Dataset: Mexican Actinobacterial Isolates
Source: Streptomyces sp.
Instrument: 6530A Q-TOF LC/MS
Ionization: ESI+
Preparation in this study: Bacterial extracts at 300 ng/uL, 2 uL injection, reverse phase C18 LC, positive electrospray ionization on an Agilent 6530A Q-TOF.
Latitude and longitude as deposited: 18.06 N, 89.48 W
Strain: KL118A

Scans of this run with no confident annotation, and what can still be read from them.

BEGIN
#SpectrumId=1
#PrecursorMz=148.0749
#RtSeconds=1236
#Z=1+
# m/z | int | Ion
92.0590 | 12 | 
105.0678 | 119 | C8H9+
130.0627 | 143 | C9H8N+
148.0752 | 999 | precursor
END
Tentative composition C9H10NO+. (p = 0.64).
Candidates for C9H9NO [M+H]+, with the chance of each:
2-phenylpropanenitrile oxide, CC(C#[N+][O-])c1ccccc1 0.04
2-phenylethyl isocyanate, O=C=NCCc1ccccc1 0.04
7-isocyanato-5-methylcyclohepta-1,2,4-triene, CC1=CC=C=CC(N=C=O)C1 0.03
none of these 0.89

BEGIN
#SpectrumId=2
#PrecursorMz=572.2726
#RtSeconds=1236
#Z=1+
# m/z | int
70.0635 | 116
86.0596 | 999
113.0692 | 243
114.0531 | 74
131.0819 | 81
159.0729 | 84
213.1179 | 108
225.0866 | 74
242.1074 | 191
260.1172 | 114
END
Small ions: 86.0596 C4H8NO+, 70.0635 C4H8N+.

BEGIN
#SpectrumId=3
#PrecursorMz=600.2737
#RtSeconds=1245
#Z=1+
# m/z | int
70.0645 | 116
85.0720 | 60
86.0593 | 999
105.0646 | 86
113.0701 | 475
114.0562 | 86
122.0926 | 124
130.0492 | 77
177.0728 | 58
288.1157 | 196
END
Small ions: 86.0593 C4H8NO+, 70.0645 C4H8N+.

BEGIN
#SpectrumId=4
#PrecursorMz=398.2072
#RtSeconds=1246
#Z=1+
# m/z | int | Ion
76.0240 | 94 | 
84.0424 | 547 | C4H6NO+
105.0698 | 689 | C8H9+
122.0955 | 999 | C8H12N+
123.0759 | 55 | C3H11N2O3+
130.0520 | 157 | 
205.1299 | 154 | 
234.1088 | 648 | C13H16NO3+
251.1322 | 43 | 
END
C22H28N3O4+; most likely C22H27N3O4 as [M+H]+. No structure assigned. (p = 0.83)

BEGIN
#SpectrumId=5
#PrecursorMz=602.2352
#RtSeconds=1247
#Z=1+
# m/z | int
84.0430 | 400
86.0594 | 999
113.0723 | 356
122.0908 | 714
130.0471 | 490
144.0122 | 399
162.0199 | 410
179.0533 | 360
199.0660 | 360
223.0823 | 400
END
Small ions: 86.0594 C4H8NO+.

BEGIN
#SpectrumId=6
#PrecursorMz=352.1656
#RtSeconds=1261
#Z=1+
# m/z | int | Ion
118.0623 | 49 | 
144.0757 | 136 | C5H10N3O2+
146.0599 | 410 | C9H8NO+
159.0907 | 96 | C10H11N2+
160.0847 | 63 | C9H10N3+
170.0576 | 35 | 
188.0684 | 999 | C11H10NO2+
195.0666 | 46 | 
END
[M+H]+ of C20H21N3O3; a weak lead is H-phe-trp-oh, NC(Cc1ccccc1)C(=O)NC(Cc1c[nH]c2ccccc12)C(=O)O or something close to it. (p = 0.59).
Candidates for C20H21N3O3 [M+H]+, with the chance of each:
H-phe-trp-oh, NC(Cc1ccccc1)C(=O)NC(Cc1c[nH]c2ccccc12)C(=O)O 0.13
none of these 0.87

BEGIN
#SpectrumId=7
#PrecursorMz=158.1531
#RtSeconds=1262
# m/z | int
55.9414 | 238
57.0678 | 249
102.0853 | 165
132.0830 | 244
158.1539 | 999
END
Tentative composition C9H20NO+.

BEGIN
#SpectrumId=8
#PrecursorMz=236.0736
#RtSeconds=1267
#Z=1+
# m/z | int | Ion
51.0222 | 379 | C4H3+
77.0404 | 226 | C3H9S+
140.9948 | 999 | 
141.0263 | 204 | 
219.0450 | 994 | C12H11O2S+
219.1665 | 121 | 
220.0321 | 115 | 
END
The ion is C12H14NO2S+. This scan alone may not settle the call. (p = 0.98)

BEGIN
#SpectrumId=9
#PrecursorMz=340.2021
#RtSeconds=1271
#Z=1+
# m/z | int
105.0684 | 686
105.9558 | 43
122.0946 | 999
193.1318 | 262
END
Candidate ion formulas, none certain: C20H26N3O2+ (87% of fragment height). Top candidate: [M+H]+ of C20H25N3O2. Assuming C20H26N3O2+: assigned ions: 193.1318 C11H17N2O+, 122.0946 C8H12N+, 105.0684 C8H9+.

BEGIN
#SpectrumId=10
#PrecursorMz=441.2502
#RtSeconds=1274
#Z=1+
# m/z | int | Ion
77.0396 | 80 | C6H5+
84.0795 | 333 | C5H10N+
105.0689 | 558 | C8H9+
122.0982 | 516 | 
127.0861 | 505 | C6H11N2O+
128.0693 | 70 | C6H10NO2+
130.0823 | 183 | 
147.1108 | 137 | C6H15N2O2+
156.0732 | 48 | 
173.0918 | 999 | C7H13N2O3+
END
C24H33N4O4+; most likely C24H32N4O4 as [M+H]+. No structure assigned. (p = 0.75).
Candidates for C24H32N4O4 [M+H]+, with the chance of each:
O=C(NCCCCC(NC(=O)NCCc1ccccc1)C(=O)O)NCCc1ccccc1 (in silico) 0.10
none of these 0.90

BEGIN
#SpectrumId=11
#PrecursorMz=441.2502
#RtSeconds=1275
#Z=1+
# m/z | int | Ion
84.0788 | 833 | C5H10N+
100.0687 | 221 | 
105.0694 | 987 | C8H9+
106.0743 | 124 | 
110.0631 | 63 | 
122.0944 | 999 | C8H12N+
127.0862 | 570 | C6H11N2O+
173.0920 | 807 | C7H13N2O3+
END
C24H33N4O4+; most likely C24H32N4O4 as [M+H]+. No structure assigned. Class: Carboxylic acids and derivatives. (p = 0.75).
Candidates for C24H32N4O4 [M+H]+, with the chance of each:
O=C(NCCCCC(NC(=O)NCCc1ccccc1)C(=O)O)NCCc1ccccc1 (in silico) 0.10
none of these 0.90

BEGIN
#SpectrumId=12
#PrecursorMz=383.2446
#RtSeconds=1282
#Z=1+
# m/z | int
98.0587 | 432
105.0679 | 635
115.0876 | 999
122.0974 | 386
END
Small ions: 122.0974 C8H12N+, 115.0876 C5H11N2O+. Candidate ion formulas, none certain: C22H31N4O2+ (91% of fragment height).

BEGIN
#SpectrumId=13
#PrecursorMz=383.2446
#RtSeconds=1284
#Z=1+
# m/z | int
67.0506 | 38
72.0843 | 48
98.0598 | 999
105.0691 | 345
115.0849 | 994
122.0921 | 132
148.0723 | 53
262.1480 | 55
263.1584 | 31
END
Small ions: 115.0849 C5H11N2O+. Candidate ion formulas, none certain: C22H31N4O2+ (78% of fragment height).

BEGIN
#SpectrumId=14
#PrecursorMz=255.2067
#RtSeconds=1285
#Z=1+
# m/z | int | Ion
67.0541 | 697 | C5H7+
81.0693 | 624 | C6H9+
83.0886 | 597 | 
95.0861 | 897 | C7H11+
97.0981 | 501 | 
109.1000 | 999 | C8H13+
123.1132 | 545 | 
131.0823 | 504 | C5H11N2O2+
166.0978 | 296 | 
175.1522 | 323 | 
END
Tentative composition C14H27N2O2+. (p = 0.83)

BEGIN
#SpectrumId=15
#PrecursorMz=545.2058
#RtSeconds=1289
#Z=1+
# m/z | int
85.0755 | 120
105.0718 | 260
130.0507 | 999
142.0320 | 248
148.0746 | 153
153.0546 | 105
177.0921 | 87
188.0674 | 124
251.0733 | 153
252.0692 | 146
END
Small ions: 85.0755 C4H9N2+. Candidate ion formulas, none certain: C26H33N4O7S+ (100% of fragment height).

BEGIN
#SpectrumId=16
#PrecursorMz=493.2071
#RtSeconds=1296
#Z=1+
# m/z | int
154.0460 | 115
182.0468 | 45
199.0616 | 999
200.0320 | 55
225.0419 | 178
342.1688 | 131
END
Candidate ion formulas, none certain: C26H29N4O6+ (100% of fragment height).

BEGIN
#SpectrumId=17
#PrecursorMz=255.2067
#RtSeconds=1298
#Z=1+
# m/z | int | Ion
83.0504 | 445 | C5H7O+
83.0803 | 384 | 
85.0633 | 247 | C5H9O+
95.0850 | 999 | C7H11+
97.0981 | 356 | 
109.0990 | 725 | C8H13+
151.1478 | 473 | C11H19+
175.1418 | 300 | C8H19N2O2+
181.1606 | 225 | 
220.1778 | 263 | 
END
Tentative composition C14H27N2O2+. (p = 0.64)

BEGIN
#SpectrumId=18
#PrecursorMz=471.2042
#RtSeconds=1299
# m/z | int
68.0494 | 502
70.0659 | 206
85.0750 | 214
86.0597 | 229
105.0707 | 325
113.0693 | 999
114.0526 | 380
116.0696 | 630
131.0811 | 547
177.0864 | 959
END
Small ions: 116.0696 C5H10NO2+, 86.0597 C4H8NO+, 85.0750 C4H9N2+, 70.0659 C4H8N+.

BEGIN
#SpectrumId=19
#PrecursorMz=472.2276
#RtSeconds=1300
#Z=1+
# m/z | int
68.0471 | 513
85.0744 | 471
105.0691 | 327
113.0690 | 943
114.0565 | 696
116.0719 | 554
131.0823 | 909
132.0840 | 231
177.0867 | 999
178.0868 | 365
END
Small ions: 85.0744 C4H9N2+.

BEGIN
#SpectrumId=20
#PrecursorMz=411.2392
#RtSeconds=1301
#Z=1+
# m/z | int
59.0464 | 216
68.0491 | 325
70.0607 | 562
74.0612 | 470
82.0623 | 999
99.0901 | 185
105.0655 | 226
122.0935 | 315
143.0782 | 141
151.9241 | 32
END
Small ions: 99.0901 C5H11N2+, 74.0612 C3H8NO+.

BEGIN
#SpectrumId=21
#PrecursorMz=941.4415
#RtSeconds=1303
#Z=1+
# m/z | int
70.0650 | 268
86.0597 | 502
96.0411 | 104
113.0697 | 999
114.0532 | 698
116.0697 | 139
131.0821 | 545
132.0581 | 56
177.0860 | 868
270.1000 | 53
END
Small ions: 116.0697 C5H10NO2+, 86.0597 C4H8NO+, 70.0650 C4H8N+.

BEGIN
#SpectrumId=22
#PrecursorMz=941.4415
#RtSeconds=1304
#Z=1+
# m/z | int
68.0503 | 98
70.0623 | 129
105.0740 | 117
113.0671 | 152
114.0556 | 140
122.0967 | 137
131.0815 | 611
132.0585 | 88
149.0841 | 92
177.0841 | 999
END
Small ions: 122.0967 C8H12N+, 114.0556 C5H8NO2+, 68.0503 C4H6N+.

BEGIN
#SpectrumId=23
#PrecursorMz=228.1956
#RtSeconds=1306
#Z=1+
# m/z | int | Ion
67.0554 | 491 | C5H7+
69.0707 | 107 | C5H9+
83.0823 | 442 | 
95.0855 | 999 | C7H11+
97.0951 | 168 | 
107.0825 | 163 | 
109.0977 | 432 | 
130.9249 | 124 | 
133.1027 | 111 | 
135.1142 | 90 | C10H15+
END
The ion is C13H26NO2+. This scan alone may not settle the call. (p = 0.98)

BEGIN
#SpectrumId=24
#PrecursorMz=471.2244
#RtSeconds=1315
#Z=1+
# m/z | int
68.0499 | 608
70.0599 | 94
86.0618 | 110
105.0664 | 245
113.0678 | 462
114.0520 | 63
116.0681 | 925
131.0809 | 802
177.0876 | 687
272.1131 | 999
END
Small ions: 116.0681 C5H10NO2+, 68.0499 C4H6N+.

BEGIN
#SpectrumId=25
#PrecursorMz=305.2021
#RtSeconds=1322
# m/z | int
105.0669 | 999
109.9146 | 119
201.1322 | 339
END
Tentative composition C21H25N2+.

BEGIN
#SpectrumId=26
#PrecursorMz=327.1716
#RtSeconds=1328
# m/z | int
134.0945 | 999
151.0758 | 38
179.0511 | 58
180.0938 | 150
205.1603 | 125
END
Candidate ion formulas, none certain: C16H27N2O3S+ (100% of fragment height).

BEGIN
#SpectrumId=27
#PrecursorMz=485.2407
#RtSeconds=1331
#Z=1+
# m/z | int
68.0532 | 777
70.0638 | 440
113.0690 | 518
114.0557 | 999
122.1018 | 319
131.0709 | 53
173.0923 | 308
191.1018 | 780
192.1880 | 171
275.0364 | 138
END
Small ions: 114.0557 C5H8NO2+, 70.0638 C4H8N+.

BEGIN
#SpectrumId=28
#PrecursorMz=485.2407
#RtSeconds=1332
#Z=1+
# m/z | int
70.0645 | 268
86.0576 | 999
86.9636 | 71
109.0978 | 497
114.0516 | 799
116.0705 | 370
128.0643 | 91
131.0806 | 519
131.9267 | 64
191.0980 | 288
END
Small ions: 116.0705 C5H10NO2+, 86.0576 C4H8NO+, 70.0645 C4H8N+.

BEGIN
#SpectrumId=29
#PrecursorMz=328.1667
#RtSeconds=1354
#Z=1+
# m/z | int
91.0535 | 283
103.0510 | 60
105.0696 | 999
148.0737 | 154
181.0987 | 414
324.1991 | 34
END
Candidate ion formulas, none certain: C18H22N3O3+ (94% of fragment height). Top candidate: [M+H]+ of C18H21N3O3. Assuming C18H22N3O3+: fragments: 181.0987 C14H13+, 148.0737 C9H10NO+, 105.0696 C8H9+, 103.0510 C3H7N2O2+, 91.0535 C7H7+.

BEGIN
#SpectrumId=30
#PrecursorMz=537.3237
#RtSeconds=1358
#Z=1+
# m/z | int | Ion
105.0685 | 999 | C8H9+
122.0950 | 629 | C8H12N+
269.1661 | 369 | C17H21N2O+
END
Tentative composition C34H41N4O2+. This ion alone may not settle the call. (p = 0.69)

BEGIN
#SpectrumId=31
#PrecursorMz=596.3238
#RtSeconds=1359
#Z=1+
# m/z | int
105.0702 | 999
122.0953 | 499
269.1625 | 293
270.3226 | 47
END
Candidate ion formulas, none certain: C34H46NO8+ (92% of fragment height).

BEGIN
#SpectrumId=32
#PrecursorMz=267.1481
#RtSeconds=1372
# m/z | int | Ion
103.0501 | 31 | 
105.0707 | 442 | C8H9+
118.0624 | 46 | C8H8N+
120.0808 | 999 | C8H10N+
122.0973 | 42 | C8H12N+
END
Tentative composition C17H19N2O+. This scan alone may not settle the call. (p = 0.67)

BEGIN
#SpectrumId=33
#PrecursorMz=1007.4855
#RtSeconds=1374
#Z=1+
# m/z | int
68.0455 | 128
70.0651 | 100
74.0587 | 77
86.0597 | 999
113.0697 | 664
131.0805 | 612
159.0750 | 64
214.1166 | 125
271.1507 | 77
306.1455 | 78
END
Small ions: 86.0597 C4H8NO+, 74.0587 C3H8NO+, 70.0651 C4H8N+.

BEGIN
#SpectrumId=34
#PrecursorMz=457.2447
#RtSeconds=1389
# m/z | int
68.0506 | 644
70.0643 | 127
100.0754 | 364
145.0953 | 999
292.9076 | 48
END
Small ions: 70.0643 C4H8N+, 68.0506 C4H6N+. Candidate ion formulas, none certain: C24H33N4O5+ (93% of fragment height).
